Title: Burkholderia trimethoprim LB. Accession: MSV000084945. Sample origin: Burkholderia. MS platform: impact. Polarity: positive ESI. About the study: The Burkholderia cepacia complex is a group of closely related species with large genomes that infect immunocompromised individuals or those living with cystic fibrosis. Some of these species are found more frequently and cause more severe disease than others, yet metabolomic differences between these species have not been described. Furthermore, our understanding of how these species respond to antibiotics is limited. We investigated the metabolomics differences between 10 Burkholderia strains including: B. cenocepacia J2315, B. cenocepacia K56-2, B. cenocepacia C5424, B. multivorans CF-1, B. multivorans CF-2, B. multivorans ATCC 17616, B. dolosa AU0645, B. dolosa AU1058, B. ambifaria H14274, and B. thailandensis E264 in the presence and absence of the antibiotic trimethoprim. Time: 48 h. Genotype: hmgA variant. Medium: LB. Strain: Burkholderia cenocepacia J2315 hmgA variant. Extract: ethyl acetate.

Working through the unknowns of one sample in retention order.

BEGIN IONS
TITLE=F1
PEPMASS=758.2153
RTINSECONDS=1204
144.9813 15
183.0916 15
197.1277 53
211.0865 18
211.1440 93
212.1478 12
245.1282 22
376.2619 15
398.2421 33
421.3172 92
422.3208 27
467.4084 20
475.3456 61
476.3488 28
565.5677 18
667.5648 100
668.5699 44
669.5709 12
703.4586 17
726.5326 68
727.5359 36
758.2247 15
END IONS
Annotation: Likely siloxane background ion. A better scan would help confirm this.

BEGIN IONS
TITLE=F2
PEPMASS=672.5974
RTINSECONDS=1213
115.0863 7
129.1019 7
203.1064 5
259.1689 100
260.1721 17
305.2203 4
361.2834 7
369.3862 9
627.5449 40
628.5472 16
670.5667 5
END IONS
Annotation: Neutral losses: C2H7N to 627.5449. Fragments with one fitting formula: 129.1019 C6H13N2O+, 115.0863 C5H11N2O+. Tentative formulas, best first: C42H78N3O3+, score 0.46.

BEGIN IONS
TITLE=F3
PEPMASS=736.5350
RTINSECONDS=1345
72.0795 5
74.0957 100 C4H12N+
736.5397 26 C51H71NNaO+ precursor
END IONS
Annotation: Ion formula probably C51H71NNaO+. A better scan would help confirm this.

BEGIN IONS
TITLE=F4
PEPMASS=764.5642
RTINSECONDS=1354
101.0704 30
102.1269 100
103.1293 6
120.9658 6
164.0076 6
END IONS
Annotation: Fragments with one fitting formula: 102.1269 C6H16N+, 101.0704 C4H9N2O+.

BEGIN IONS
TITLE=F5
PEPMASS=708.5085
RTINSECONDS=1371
83.0847 12 C6H11+
85.1002 11 C6H13+
95.0851 16 C7H11+
97.1009 9 C7H13+
109.1005 13 C8H13+
115.0860 23
123.1161 8 C9H15+
239.2362 16 C16H31O+
257.2471 11 C16H33O2+
282.2784 9 C18H36NO+
313.2734 22 C19H37O3+
329.2690 9 C19H37O4+
439.2027 14
495.2657 43
496.2674 13
551.3292 21
552.3314 9
567.4978 41 C35H67O5+ loss of C2H8NO4P
568.5001 14
663.4521 21
664.4546 10 C34H67NO9P+ loss of C3H8
708.5142 100 C37H75NO9P+ precursor
END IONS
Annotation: The ion is C37H75NO9P+. A better scan would help confirm this.
